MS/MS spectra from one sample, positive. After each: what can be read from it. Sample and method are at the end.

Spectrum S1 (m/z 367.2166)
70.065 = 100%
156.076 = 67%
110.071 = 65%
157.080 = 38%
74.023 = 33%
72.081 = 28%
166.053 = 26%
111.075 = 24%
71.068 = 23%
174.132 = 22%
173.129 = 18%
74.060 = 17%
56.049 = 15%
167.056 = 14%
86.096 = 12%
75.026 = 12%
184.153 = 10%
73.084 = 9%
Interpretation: Tentatively CCC(C)C(NC(=O)C1CCCN1)C(=O)NC(Cc1cnc[nH]1)C(=O)O or a related isomer (C17H27N5O4, [M+H]+). The selected precursor is its M+1 isotope peak. The spectrum may be mixed. Retention time: 565 s. Energy setting: 50.

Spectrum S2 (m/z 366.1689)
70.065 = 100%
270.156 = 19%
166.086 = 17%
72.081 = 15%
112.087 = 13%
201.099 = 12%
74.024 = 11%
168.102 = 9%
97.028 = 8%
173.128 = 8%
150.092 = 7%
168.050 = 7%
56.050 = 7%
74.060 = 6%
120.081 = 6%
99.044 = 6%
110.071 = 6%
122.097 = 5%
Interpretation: Ion C14H28N3O6S+, likely [M+H]+ of C14H27N3O6S; structure open. Likely class: Polypeptides. This scan alone may not settle the call. Retention time: 569 s. Energy setting: 50.
Candidates for C14H27N3O6S [M+H]+, with the chance of each: CC(C)C(NC(=O)C(N)C(C)O)C(=O)NC(CCS(C)=O)C(=O)O (in silico) (0.16); something else (0.84)
Fragment ions: 56.050 = C3H6N+; 70.065 = C4H8N+; 72.081 = C4H10N+; 74.024 = C2H4NO2+; 74.060 = C3H8NO+; 97.028 = C5H5O2+; 99.044 = C5H7O2+; 110.071 = C5H8N3+; 112.087 = C5H10N3+; 120.081 = C8H10N+; 122.097 = C8H12N+; 150.092 = C9H12NO+; 166.086 = C9H12NO2+; 168.050 = C4H10NO6+; 168.102 = C9H14NO2+; 173.128 = C8H17N2O2+; 270.156 = C13H22N2O4+•

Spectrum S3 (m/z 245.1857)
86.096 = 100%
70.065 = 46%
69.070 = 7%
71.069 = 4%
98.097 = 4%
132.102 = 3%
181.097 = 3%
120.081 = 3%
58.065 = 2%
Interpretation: Tentatively H-Leu-Ile-OH, CCC(C)C(NC(=O)C(N)CC(C)C)C(=O)O or a related isomer (C12H24N2O3, [M+H]+). Likely class: Carboxylic acids and derivatives. Retention time: 565 s. Energy setting: 50.
Fragment ions: 69.070 = C5H9+; 70.065 = C4H8N+; 86.096 = C5H12N+

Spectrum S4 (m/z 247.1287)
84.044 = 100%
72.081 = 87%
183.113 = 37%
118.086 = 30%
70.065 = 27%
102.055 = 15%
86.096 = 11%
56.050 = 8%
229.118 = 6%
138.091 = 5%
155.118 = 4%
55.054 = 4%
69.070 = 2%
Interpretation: Tentatively H-glu-val-oh, CC(C)C(NC(=O)C(N)CCC(=O)O)C(=O)O or a related isomer (C10H18N2O5, [M+H]+). Retention time: 564 s. Energy setting: 50.
Candidates for C10H18N2O5 [M+H]+, with the chance of each: H-glu-val-oh, CC(C)C(NC(=O)C(N)CCC(=O)O)C(=O)O (0.65); gamma-glutamylvaline, CC(C)C(NC(=O)CCC(N)C(=O)O)C(=O)O (0.04); something else (0.31)
Fragment ions: 55.054 = C4H7+; 56.050 = C3H6N+; 70.065 = C4H8N+; 72.081 = C4H10N+; 84.044 = C4H6NO+; 86.096 = C5H12N+; 102.055 = C4H8NO2+; 118.086 = C5H12NO2+; 138.091 = C8H12NO+; 155.118 = C8H15N2O+ (loss of C2H4O4); 183.113 = C9H15N2O2+ (loss of CH2O2 + H2O); 229.118 = C10H17N2O4+ (loss of H2O)

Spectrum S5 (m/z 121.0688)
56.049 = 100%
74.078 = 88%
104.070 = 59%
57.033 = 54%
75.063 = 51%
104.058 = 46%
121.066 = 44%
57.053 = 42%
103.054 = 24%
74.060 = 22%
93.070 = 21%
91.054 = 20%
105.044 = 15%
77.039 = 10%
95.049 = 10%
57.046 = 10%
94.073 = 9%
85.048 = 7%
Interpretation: The ion is C4H10NO3+. The selected precursor is its M+1 isotope peak. Retention time: 564 s. Energy setting: 50.

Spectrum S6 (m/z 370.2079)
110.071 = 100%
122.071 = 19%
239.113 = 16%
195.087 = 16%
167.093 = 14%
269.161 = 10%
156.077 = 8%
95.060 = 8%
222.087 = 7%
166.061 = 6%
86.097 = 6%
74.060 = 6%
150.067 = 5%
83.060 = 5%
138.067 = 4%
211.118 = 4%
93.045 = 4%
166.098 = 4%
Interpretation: Tentatively CCC(C)C(NC(=O)C(Cc1cnc[nH]1)NC(=O)C(N)C(C)O)C(=O)O or a related isomer (C16H27N5O5, [M+H]+). Likely class: Polypeptides. Retention time: 568 s. Energy setting: 50.
Fragment ions: 74.060 = C3H8NO+; 83.060 = C4H7N2+; 86.097 = C5H12N+; 95.060 = C5H7N2+; 110.071 = C5H8N3+; 122.071 = C6H8N3+; 138.067 = C6H8N3O+; 150.067 = C7H8N3O+; 156.077 = C6H10N3O2+; 166.061 = C7H8N3O2+; 167.093 = C7H11N4O+; 195.087 = C8H11N4O2+; 211.118 = C9H15N4O2+; 222.087 = C10H12N3O3+; 239.113 = C10H15N4O3+; 269.161 = C12H21N4O3+

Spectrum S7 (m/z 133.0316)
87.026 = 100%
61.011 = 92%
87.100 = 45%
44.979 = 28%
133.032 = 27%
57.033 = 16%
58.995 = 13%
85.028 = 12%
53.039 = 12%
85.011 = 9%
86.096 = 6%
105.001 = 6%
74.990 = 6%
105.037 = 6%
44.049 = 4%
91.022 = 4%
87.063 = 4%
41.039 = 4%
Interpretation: Ion C5H9O2S+, likely [M+H]+ of C5H8O2S; structure open. The spectrum may be mixed. Retention time: 569 s. Energy setting: 50.
Candidates for C5H8O2S [M+H]+, with the chance of each: 3-methylsulfanyloxolan-2-one, CSC1CCOC1=O (0.19); something else (0.81)
Fragment ions: 44.979 = CHS+ (loss of C4H8O2); 53.039 = C4H5+ (loss of CH4O2S); 57.033 = C3H5O+ (loss of C2H4OS); 58.995 = C2H3S+ (loss of C3H6O2); 61.011 = C2H5S+ (loss of C3H4O2); 74.990 = C2H3OS+ (loss of C3H6O); 85.011 = C4H5S+ (loss of CH4O2); 85.028 = C4H5O2+ (loss of CH4S); 87.026 = C4H7S+ (loss of CH2O2); 91.022 = C3H7OS+ (loss of C2H2O); 105.001 = C3H5O2S+ (loss of C2H4); 105.037 = C4H9OS+ (loss of CO); 133.032 = C5H9O2S+ (precursor)

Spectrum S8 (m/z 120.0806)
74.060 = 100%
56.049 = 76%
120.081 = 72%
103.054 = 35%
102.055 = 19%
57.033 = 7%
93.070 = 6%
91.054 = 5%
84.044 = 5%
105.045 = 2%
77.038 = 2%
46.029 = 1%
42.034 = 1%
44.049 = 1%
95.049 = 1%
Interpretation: The ion is C8H10N+. Possibly formed in the source. The spectrum may be mixed. Retention time: 566 s. Energy setting: 50.

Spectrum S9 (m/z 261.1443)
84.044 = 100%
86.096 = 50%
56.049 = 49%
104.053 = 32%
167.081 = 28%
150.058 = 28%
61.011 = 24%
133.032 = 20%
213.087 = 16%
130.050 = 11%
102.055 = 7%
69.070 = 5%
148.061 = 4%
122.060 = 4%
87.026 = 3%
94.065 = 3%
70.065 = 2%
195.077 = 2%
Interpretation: Tentatively gamma-Glutamylleucine, CC(C)CC(NC(=O)CCC(N)C(=O)O)C(=O)O or a related isomer (C11H20N2O5, [M+H]+). Likely class: Carboxylic acids and derivatives. This scan alone may not settle the call. The spectrum may be mixed. Retention time: 565 s. Energy setting: 50.
Fragment ions: 56.049 = C3H6N+; 69.070 = C5H9+; 84.044 = C4H6NO+; 86.096 = C5H12N+; 102.055 = C4H8NO2+; 130.050 = C5H8NO3+; 148.061 = C5H10NO4+; 167.081 = C8H11N2O2+ (loss of C3H10O3); 213.087 = C9H13N2O4+ (loss of C2H8O)

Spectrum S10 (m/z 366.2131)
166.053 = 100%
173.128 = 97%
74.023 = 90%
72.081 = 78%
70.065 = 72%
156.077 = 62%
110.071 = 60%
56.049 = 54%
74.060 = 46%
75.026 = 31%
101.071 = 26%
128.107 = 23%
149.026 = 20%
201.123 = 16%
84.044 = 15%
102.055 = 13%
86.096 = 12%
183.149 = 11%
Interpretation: Tentatively CCC(C)C(NC(=O)C1CCCN1)C(=O)NC(Cc1cnc[nH]1)C(=O)O or a related isomer (C17H27N5O4, [M+H]+). The spectrum may be mixed. Retention time: 567 s. Energy setting: 50.
Candidates for C17H27N5O4 [M+H]+, with the chance of each: CCC(C)C(NC(=O)C1CCCN1)C(=O)NC(Cc1cnc[nH]1)C(=O)O (0.18); CC(C)CC(NC(=O)C1CCCN1)C(=O)NC(Cc1cnc[nH]1)C(=O)O (0.08); something else (0.74)
Fragment ions: 56.049 = C3H6N+; 70.065 = C4H8N+; 72.081 = C4H10N+; 74.023 = C2H4NO2+; 74.060 = C3H8NO+; 84.044 = C4H6NO+; 86.096 = C5H12N+; 101.071 = C4H9N2O+; 102.055 = C4H8NO2+; 110.071 = C5H8N3+; 128.107 = C7H14NO+; 156.077 = C6H10N3O2+; 166.053 = C11H6N2+•; 173.128 = C8H17N2O2+; 183.149 = C10H19N2O+; 201.123 = C9H17N2O3+

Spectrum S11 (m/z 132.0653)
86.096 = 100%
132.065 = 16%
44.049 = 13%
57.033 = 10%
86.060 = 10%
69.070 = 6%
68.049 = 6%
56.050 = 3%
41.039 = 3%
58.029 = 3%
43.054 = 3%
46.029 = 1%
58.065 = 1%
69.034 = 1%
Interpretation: The ion is C5H10NO3+. Much of the strong signal is not assigned to this ion. The spectrum may be mixed. Retention time: 568 s. Energy setting: 50.

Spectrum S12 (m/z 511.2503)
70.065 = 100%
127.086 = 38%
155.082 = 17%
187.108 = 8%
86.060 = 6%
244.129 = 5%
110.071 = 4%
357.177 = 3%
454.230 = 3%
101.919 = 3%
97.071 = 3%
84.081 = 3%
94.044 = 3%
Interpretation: Tentatively CC(NC(=O)C1CCCN1C(=O)CNC(=O)C1CC(O)CN1C(=O)C1CCCN1C(=O)CN)C(=O)O or a related isomer (C22H34N6O8, [M+H]+). Retention time: 567 s. Energy setting: 50.
Candidates for C22H34N6O8 [M+H]+, with the chance of each: CC(NC(=O)C1CCCN1C(=O)CNC(=O)C1CC(O)CN1C(=O)C1CCCN1C(=O)CN)C(=O)O (0.54); something else (0.46)
Fragment ions: 70.065 = C4H8N+; 86.060 = C4H8NO+; 127.086 = C6H11N2O+; 155.082 = C7H11N2O2+; 187.108 = C8H15N2O3+; 244.129 = C10H18N3O4+

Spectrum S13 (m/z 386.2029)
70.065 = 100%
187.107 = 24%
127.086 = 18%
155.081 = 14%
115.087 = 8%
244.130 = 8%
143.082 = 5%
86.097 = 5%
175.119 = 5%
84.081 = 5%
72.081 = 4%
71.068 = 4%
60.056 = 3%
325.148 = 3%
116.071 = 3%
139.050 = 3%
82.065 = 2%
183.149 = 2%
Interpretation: Ion C16H28N5O6+, likely [M+H]+ of C16H27N5O6; structure open. Likely class: Polypeptides. Retention time: 565 s. Energy setting: 50.
Candidates for C16H27N5O6 [M+H]+, with the chance of each: CC(N)C(=O)NC(C)C(=O)NCC(=O)N1CCCC1C(=O)NC(C)C(=O)O (in silico) (0.17); something else (0.83)
Fragment ions: 70.065 = C4H8N+; 72.081 = C4H10N+; 84.081 = C5H10N+; 86.097 = C5H12N+; 115.087 = C5H11N2O+; 127.086 = C6H11N2O+; 143.082 = C6H11N2O2+; 155.081 = C7H11N2O2+; 175.119 = C6H15N4O2+; 187.107 = C8H15N2O3+; 244.130 = C10H18N3O4+

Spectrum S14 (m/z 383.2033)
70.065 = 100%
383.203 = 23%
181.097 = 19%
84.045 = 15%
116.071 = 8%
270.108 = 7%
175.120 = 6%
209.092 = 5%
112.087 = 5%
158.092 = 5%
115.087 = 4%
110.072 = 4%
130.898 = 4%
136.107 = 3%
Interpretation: Tentatively PyroGlu-Pro-Arg, NC(N)=NCCCC(NC(=O)C1CCCN1C(=O)C1CCC(=O)N1)C(=O)O or a related isomer (C16H26N6O5, [M+H]+). Likely class: Polypeptides. Retention time: 564 s. Energy setting: 50.
Candidates for C16H26N6O5 [M+H]+, with the chance of each: PyroGlu-Pro-Arg, NC(N)=NCCCC(NC(=O)C1CCCN1C(=O)C1CCC(=O)N1)C(=O)O (0.58); something else (0.42)
Fragment ions: 70.065 = C4H8N+; 84.045 = C4H6NO+; 110.072 = C5H8N3+; 112.087 = C5H10N3+; 115.087 = C5H11N2O+; 116.071 = C5H10NO2+; 158.092 = C6H12N3O2+; 181.097 = C9H13N2O2+; 209.092 = C10H13N2O3+; 270.108 = C11H16N3O5+; 383.203 = C16H27N6O5+ (precursor)

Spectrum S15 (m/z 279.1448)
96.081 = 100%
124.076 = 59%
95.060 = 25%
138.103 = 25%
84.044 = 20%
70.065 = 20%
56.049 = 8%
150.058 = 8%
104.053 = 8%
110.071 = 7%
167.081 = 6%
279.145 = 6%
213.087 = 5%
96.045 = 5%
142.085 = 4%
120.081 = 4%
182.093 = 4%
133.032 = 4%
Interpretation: Tentative composition C13H19N4O3+. Retention time: 566 s. Energy setting: 50.
Candidates for C13H20N4O4 [M+H-H2O]+, with the chance of each: O=C(O)C(Cc1cnc[nH]1)NCCN1CCCC1C(=O)O (0.22); something else (0.78)
Fragment ions: 56.049 = C3H6N+; 70.065 = C4H8N+; 84.044 = C4H6NO+; 95.060 = C5H7N2+; 96.045 = C5H6NO+; 96.081 = C6H10N+; 110.071 = C5H8N3+; 120.081 = C8H10N+; 124.076 = C7H10NO+; 138.103 = C7H12N3+; 142.085 = C7H12NO2+; 167.081 = C8H11N2O2+; 279.145 = C13H19N4O3+ (precursor)

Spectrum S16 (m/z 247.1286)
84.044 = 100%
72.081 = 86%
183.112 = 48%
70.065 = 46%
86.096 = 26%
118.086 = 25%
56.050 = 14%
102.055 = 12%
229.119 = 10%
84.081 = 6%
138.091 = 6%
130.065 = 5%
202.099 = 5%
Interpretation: Tentatively H-glu-val-oh, CC(C)C(NC(=O)C(N)CCC(=O)O)C(=O)O or a related isomer (C10H18N2O5, [M+H]+). Likely class: Carboxylic acids and derivatives. Retention time: 568 s. Energy setting: 50.
Candidates for C10H18N2O5 [M+H]+, with the chance of each: H-glu-val-oh, CC(C)C(NC(=O)C(N)CCC(=O)O)C(=O)O (0.64); gamma-glutamylvaline, CC(C)C(NC(=O)CCC(N)C(=O)O)C(=O)O (0.04); something else (0.32)
Fragment ions: 56.050 = C3H6N+; 70.065 = C4H8N+; 72.081 = C4H10N+; 84.044 = C4H6NO+; 84.081 = C5H10N+; 86.096 = C5H12N+; 102.055 = C4H8NO2+; 118.086 = C5H12NO2+; 130.065 = C9H8N+; 138.091 = C8H12NO+; 183.112 = C9H15N2O2+ (loss of CH2O2 + H2O)

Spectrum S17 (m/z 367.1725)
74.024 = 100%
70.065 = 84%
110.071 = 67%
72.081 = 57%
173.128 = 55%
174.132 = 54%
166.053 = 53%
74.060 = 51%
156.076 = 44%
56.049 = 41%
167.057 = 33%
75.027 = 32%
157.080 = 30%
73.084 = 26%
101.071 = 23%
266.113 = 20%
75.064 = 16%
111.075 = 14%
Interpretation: Ion C14H28N3O6S+, likely [M+H]+ of C14H27N3O6S; structure open. The selected precursor is its M+1 isotope peak. Retention time: 568 s. Energy setting: 50.

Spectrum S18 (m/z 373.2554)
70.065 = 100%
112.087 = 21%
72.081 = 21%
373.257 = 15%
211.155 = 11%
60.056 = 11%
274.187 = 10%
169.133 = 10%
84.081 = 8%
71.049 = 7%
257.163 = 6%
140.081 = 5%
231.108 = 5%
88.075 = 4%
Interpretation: Tentatively Arg-Val-Val, CC(C)C(NC(=O)C(NC(=O)C(N)CCCN=C(N)N)C(C)C)C(=O)O or a related isomer (C16H32N6O4, [M+H]+). Retention time: 565 s. Energy setting: 50.
Candidates for C16H32N6O4 [M+H]+, with the chance of each: Arg-Val-Val, CC(C)C(NC(=O)C(NC(=O)C(N)CCCN=C(N)N)C(C)C)C(=O)O (0.50); something else (0.50)
Fragment ions: 70.065 = C4H8N+; 71.049 = C4H7O+; 72.081 = C4H10N+; 84.081 = C5H10N+; 112.087 = C5H10N3+; 140.081 = C6H10N3O+; 169.133 = C9H17N2O+; 211.155 = C10H19N4O+; 231.108 = C8H15N4O4+; 274.187 = C11H24N5O3+ (loss of C5H9NO); 373.257 = C16H33N6O4+ (precursor)

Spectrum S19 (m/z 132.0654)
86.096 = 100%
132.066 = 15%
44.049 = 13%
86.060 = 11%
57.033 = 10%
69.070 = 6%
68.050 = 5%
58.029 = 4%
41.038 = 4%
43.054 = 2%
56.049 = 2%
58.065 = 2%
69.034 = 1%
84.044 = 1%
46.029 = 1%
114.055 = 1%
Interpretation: The ion is C5H10NO3+. Much of the strong signal is not assigned to this ion. The spectrum may be mixed. Retention time: 564 s. Energy setting: 50.

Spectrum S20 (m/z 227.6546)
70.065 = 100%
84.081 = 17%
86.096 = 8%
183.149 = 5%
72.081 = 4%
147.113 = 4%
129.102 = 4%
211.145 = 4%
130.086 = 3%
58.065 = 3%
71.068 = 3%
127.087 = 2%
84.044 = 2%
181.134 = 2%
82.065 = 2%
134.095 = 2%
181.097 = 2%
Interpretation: Unknown. Retention time: 566 s. Energy setting: 50.

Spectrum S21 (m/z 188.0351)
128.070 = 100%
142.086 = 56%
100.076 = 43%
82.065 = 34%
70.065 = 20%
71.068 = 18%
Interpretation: The ion is C5H11NNaO3S+. Another ion of the same compound would help confirm this. Much of the strong signal is not assigned to this ion. Retention time: 564 s. Energy setting: 50.

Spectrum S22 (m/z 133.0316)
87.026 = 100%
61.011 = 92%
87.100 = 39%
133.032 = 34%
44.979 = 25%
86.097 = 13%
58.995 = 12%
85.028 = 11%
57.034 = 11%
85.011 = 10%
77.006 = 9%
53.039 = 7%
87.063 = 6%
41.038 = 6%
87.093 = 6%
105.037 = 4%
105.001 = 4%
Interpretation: Mass differences fit CH2O2 to 87.026. By mass alone: 85.028 C4H5O2+, 57.034 C3H5O+, 53.039 C4H5+, 41.038 C3H5+. The spectrum may be mixed. Retention time: 563 s. Energy setting: 50.

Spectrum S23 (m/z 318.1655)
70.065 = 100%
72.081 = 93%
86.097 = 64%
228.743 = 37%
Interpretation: Ion C13H24N3O6+, likely [M+H]+ of C13H23N3O6; structure open. This scan alone may not settle the call. Retention time: 568 s. Energy setting: 50.
Candidates for C13H23N3O6 [M+H]+, with the chance of each: Val-Ala-Glu, CC(NC(=O)C(N)C(C)C)C(=O)NC(CCC(=O)O)C(=O)O (0.13); Ala-Val-Glu, CC(N)C(=O)NC(C(=O)NC(CCC(=O)O)C(=O)O)C(C)C (0.05); something else (0.82)
Fragment ions: 70.065 = C4H8N+; 72.081 = C4H10N+; 86.097 = C5H12N+

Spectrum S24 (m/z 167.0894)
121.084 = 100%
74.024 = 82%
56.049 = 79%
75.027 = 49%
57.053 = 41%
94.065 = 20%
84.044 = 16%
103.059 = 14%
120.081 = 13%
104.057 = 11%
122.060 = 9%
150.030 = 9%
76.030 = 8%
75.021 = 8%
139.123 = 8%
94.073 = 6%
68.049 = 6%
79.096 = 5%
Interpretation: The ion is C9H12NO2+. The selected precursor is its M+1 isotope peak. The spectrum may be mixed. Retention time: 566 s. Energy setting: 50.

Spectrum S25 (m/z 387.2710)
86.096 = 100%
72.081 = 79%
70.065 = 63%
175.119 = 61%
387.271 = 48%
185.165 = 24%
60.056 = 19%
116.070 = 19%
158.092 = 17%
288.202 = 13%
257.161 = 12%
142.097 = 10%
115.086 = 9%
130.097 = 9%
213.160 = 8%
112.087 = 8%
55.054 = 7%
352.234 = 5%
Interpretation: Tentatively VIR, CCC(C)C(NC(=O)C(N)C(C)C)C(=O)NC(CCCN=C(N)N)C(=O)O or a related isomer (C17H34N6O4, [M+H]+). Likely class: Polypeptides. Retention time: 564 s. Energy setting: 50.
Candidates for C17H34N6O4 [M+H]+, with the chance of each: VIR, CCC(C)C(NC(=O)C(N)C(C)C)C(=O)NC(CCCN=C(N)N)C(=O)O (0.18); valylleucylarginine, CC(C)CC(NC(=O)C(N)C(C)C)C(=O)NC(CCCN=C(N)N)C(=O)O (0.10); something else (0.72)
Fragment ions: 55.054 = C4H7+; 70.065 = C4H8N+; 72.081 = C4H10N+; 86.096 = C5H12N+; 112.087 = C5H10N3+; 115.086 = C5H11N2O+; 116.070 = C5H10NO2+; 130.097 = C5H12N3O+; 142.097 = C6H12N3O+; 158.092 = C6H12N3O2+; 175.119 = C6H15N4O2+; 185.165 = C10H21N2O+; 213.160 = C11H21N2O2+; 257.161 = C11H21N4O3+; 288.202 = C12H26N5O3+ (loss of C5H9NO); 352.234 = C17H30N5O3+ (loss of H2O + NH3); 387.271 = C17H35N6O4+ (precursor)

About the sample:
Source: Escherichia coli
Instrument: Thermo Orbitrap Exploris 240
Time: 0 h
Material: culture supernatant
Dose: 4x MIC
Strain: clinical isolate
Dataset: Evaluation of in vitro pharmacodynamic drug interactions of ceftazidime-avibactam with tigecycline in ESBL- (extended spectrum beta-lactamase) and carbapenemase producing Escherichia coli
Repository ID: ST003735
